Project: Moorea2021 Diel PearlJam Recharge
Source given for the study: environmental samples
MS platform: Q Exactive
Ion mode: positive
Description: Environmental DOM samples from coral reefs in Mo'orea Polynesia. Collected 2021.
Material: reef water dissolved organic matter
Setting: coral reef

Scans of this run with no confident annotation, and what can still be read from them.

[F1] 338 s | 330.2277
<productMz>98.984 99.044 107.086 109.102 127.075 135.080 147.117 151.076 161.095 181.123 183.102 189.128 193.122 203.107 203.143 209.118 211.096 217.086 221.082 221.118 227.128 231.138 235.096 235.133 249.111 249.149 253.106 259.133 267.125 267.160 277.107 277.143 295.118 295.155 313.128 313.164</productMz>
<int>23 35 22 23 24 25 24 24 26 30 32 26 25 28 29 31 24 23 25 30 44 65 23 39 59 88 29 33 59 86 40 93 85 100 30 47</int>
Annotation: Likely formula C17H28O5 ([M+NH4]+, ion C17H32NO5+).

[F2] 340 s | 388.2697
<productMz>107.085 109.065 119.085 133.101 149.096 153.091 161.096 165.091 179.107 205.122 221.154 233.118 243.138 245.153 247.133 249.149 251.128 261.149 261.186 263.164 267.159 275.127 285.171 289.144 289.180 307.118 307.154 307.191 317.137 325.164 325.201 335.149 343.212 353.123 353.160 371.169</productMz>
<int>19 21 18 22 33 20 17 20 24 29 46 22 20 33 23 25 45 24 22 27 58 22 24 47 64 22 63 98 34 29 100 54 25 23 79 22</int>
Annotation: Tentative composition C20H38NO6+. A better scan would help confirm this. Some main peaks are unassigned, so the spectrum may be mixed.

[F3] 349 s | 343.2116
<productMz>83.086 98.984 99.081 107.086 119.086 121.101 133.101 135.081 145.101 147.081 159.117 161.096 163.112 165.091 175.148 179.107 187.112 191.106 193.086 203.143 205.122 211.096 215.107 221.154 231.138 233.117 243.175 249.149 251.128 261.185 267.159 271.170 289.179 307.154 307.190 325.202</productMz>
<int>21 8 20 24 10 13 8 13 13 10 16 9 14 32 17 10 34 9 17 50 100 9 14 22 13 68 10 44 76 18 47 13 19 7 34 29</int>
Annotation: Tentative composition C18H31O6+. Confidence 0.81.
Fragment ions: 83.086 = C6H11+; 99.081 = C6H11O+; 107.086 = C8H11+; 119.086 = C9H11+; 121.101 = C9H13+; 133.101 = C10H13+; 135.081 = C9H11O+; 145.101 = C11H13+; 147.081 = C10H11O+; 159.117 = C12H15+; 161.096 = C11H13O+; 163.112 = C11H15O+; 165.091 = C10H13O2+; 175.148 = C13H19+; 179.107 = C11H15O2+; 187.112 = C13H15O+; 211.096 = C11H15O4+; 221.154 = C14H21O2+; 231.138 = C15H19O2+; 243.175 = C17H23O+; 249.149 = C15H21O3+; 261.185 = C17H25O2+; 267.159 = C15H23O4+; 271.170 = C18H23O2+; 289.179 = C18H25O3+; 307.190 = C18H27O4+; 325.202 = C18H29O5+

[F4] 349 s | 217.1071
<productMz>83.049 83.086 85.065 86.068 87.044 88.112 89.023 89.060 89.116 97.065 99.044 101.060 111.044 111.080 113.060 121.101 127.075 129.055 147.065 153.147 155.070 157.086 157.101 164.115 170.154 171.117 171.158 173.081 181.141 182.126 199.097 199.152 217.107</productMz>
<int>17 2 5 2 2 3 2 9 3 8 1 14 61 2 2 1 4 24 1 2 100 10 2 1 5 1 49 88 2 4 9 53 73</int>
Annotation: Tentatively Lactone G (AA-DEG), O=C1CCCCC(=O)OCCOCCO1 or a related isomer (C10H16O5, [M+H]+). Confidence 0.60.
Chance of each structure for C10H16O5 [M+H]+: Lactone G (AA-DEG), O=C1CCCCC(=O)OCCOCCO1 (41%); none of these (59%)
Fragment ions: 83.049 = C5H7O+; 85.065 = C5H9O+; 89.060 = C4H9O2+; 97.065 = C6H9O+; 101.060 = C5H9O2+; 111.044 = C6H7O2+; 127.075 = C7H11O2+; 129.055 = C6H9O3+; 155.070 = C8H11O3+; 157.086 = C8H13O3+; 173.081 = C8H13O4+; 199.097 = C10H15O4+; 217.107 = C10H17O5+ precursor

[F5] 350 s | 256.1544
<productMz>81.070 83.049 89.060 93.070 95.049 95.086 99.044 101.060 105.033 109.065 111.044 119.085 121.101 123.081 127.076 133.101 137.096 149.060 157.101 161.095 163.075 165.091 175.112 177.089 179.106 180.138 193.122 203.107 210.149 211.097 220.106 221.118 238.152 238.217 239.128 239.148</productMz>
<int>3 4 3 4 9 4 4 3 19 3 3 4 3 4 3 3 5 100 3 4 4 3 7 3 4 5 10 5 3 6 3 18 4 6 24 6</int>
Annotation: Likely formula C13H18O4 ([M+NH4]+, ion C13H22NO4+). Some main peaks are unassigned, so the spectrum may be mixed.

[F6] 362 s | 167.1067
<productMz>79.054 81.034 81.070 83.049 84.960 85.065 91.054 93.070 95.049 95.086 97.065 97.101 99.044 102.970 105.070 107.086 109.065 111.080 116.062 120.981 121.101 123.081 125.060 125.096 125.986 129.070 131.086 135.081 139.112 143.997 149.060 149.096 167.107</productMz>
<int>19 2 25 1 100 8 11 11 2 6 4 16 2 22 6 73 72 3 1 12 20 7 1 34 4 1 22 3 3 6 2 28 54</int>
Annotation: Likely formula C10H14O2 ([M+H]+, ion C10H15O2+). Confidence 0.83.
Fragment ions: 79.054 = C6H7+; 81.070 = C6H9+; 85.065 = C5H9O+; 91.054 = C7H7+; 93.070 = C7H9+; 95.086 = C7H11+; 97.065 = C6H9O+; 97.101 = C7H13+; 105.070 = C8H9+; 107.086 = C8H11+; 109.065 = C7H9O+; 121.101 = C9H13+; 123.081 = C8H11O+; 125.096 = C8H13O+; 131.086 = C10H11+; 149.096 = C10H13O+; 167.107 = C10H15O2+ precursor

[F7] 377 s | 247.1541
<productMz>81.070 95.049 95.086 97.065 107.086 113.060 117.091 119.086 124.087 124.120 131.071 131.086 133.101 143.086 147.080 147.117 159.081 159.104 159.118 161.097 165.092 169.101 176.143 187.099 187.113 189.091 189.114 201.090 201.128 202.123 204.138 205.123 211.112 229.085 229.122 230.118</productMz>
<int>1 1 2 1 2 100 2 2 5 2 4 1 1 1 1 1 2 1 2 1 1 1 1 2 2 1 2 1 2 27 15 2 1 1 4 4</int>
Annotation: Tentative composition C12H23O5+. Confidence 0.77.
Fragment ions: 113.060 = C6H9O2+

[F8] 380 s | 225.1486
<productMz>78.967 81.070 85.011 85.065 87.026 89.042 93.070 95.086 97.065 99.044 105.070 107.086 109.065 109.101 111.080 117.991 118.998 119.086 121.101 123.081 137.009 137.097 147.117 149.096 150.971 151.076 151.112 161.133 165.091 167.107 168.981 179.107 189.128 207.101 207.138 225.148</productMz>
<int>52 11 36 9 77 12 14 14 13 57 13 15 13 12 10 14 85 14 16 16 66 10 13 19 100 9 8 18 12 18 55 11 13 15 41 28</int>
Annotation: Likely formula C13H20O3 ([M+H]+, ion C13H21O3+). Some main peaks are unassigned, so the spectrum may be mixed.

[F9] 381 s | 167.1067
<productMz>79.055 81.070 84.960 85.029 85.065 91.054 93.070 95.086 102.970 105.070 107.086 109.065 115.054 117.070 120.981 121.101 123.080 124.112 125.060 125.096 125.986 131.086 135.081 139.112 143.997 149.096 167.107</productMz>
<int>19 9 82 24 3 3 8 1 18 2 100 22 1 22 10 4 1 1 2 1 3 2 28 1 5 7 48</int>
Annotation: Likely formula C10H14O2 ([M+H]+, ion C10H15O2+). Confidence 0.72.
Chance of each structure for C10H14O2 [M+H]+: methyl 3-cyclohexylprop-2-ynoate, COC(=O)C#CC1CCCCC1 (7%); 3-methoxy-3a,4,5,6,7,7a-hexahydroinden-1-one, COC1=CC(=O)C2CCCCC12 (6%); none of these (87%)
Fragment ions: 79.055 = C6H7+; 81.070 = C6H9+; 85.029 = C4H5O2+; 93.070 = C7H9+; 107.086 = C8H11+; 109.065 = C7H9O+; 117.070 = C9H9+; 121.101 = C9H13+; 135.081 = C9H11O+; 149.096 = C10H13O+; 167.107 = C10H15O2+ precursor

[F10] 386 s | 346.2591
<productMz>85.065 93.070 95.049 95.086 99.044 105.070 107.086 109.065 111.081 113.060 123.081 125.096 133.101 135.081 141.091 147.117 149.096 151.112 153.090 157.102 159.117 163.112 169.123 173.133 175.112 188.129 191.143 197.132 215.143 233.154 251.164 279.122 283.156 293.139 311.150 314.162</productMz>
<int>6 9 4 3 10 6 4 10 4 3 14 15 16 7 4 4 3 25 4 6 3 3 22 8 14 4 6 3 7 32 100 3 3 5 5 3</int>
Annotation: Likely formula C18H32O5 ([M+NH4]+, ion C18H36NO5+). Confidence 0.84.
Fragment ions: 85.065 = C5H9O+; 93.070 = C7H9+; 99.044 = C5H7O2+; 105.070 = C8H9+; 107.086 = C8H11+; 109.065 = C7H9O+; 123.081 = C8H11O+; 125.096 = C8H13O+; 133.101 = C10H13+; 135.081 = C9H11O+; 151.112 = C10H15O+; 157.102 = C12H13+; 169.123 = C10H17O2+; 173.133 = C13H17+; 175.112 = C12H15O+; 215.143 = C15H19O+; 233.154 = C15H21O2+; 251.164 = C15H23O3+

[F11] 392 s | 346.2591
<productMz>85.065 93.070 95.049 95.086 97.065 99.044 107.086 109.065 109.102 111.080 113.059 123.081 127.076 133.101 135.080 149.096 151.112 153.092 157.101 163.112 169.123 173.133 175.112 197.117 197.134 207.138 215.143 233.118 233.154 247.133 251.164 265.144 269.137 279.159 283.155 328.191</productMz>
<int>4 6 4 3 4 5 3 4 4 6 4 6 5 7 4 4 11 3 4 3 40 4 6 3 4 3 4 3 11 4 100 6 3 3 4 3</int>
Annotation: Likely formula C18H32O5 ([M+NH4]+, ion C18H36NO5+). Confidence 0.82.
Fragment ions: 85.065 = C5H9O+; 93.070 = C7H9+; 95.049 = C6H7O+; 99.044 = C5H7O2+; 111.080 = C7H11O+; 123.081 = C8H11O+; 127.076 = C7H11O2+; 133.101 = C10H13+; 149.096 = C10H13O+; 151.112 = C10H15O+; 169.123 = C10H17O2+; 173.133 = C13H17+; 175.112 = C12H15O+; 233.154 = C15H21O2+; 251.164 = C15H23O3+

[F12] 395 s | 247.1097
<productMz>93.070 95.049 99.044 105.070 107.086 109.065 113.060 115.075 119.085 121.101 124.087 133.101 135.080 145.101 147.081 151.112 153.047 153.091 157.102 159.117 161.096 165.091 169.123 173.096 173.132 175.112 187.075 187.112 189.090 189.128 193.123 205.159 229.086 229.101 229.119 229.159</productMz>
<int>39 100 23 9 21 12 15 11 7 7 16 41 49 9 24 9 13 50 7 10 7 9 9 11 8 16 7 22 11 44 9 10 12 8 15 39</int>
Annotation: Likely formula C13H14N2O3 ([M+H]+, ion C13H15N2O3+). Confidence 0.82.
Fragment ions: 93.070 = C7H9+; 95.049 = C6H7O+; 99.044 = C5H7O2+; 105.070 = C8H9+; 107.086 = C8H11+; 109.065 = C7H9O+; 113.060 = C6H9O2+; 115.075 = C6H11O2+; 119.085 = C9H11+; 121.101 = C9H13+; 133.101 = C10H13+; 135.080 = C9H11O+; 145.101 = C11H13+; 147.081 = C10H11O+; 151.112 = C10H15O+; 153.091 = C9H13O2+; 157.102 = C12H13+; 159.117 = C12H15+; 161.096 = C11H13O+; 165.091 = C10H13O2+; 173.096 = C12H13O+; 175.112 = C12H15O+; 187.075 = C12H11O2+; 189.090 = C12H13O2+

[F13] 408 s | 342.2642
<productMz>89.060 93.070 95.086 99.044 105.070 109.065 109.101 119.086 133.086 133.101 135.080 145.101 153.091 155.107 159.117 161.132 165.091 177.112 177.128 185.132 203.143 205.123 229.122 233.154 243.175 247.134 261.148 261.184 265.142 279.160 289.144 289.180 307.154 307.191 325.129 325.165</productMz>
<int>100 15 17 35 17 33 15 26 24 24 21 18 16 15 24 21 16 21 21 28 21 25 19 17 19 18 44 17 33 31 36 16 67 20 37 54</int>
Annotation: Tentative composition C19H36NO4+. The call may need more than this one scan. Confidence 0.57.
Fragment ions: 93.070 = C7H9+; 95.086 = C7H11+; 99.044 = C5H7O2+; 105.070 = C8H9+; 109.065 = C7H9O+; 109.101 = C8H13+; 119.086 = C9H11+; 133.101 = C10H13+; 135.080 = C9H11O+; 145.101 = C11H13+; 153.091 = C9H13O2+; 155.107 = C9H15O2+; 159.117 = C12H15+; 161.132 = C12H17+; 165.091 = C10H13O2+; 177.128 = C12H17O+; 185.132 = C14H17+; 243.175 = C17H23O+

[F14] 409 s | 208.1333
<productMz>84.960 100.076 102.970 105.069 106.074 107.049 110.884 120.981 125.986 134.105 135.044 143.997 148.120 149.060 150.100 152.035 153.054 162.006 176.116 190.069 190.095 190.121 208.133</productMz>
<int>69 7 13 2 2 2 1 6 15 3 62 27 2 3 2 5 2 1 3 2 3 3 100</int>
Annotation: Ion formula C12H18NO2+; adduct and structure open. A better scan would help confirm this.

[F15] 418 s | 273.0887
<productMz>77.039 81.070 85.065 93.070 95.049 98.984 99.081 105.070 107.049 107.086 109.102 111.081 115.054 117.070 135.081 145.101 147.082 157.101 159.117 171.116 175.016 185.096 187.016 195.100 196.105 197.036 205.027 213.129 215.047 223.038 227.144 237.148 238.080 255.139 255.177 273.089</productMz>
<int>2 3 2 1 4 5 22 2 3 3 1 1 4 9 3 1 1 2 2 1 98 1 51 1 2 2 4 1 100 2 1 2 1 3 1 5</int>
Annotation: Tentative composition C12H18O5P+. Confidence 0.78.
Fragment ions: 98.984 = H4O4P+; 99.081 = C6H11O+; 117.070 = C9H9+; 175.016 = C6H8O4P+; 187.016 = C7H8O4P+; 205.027 = C7H10O5P+; 215.047 = C9H12O4P+; 273.089 = C12H18O5P+ precursor
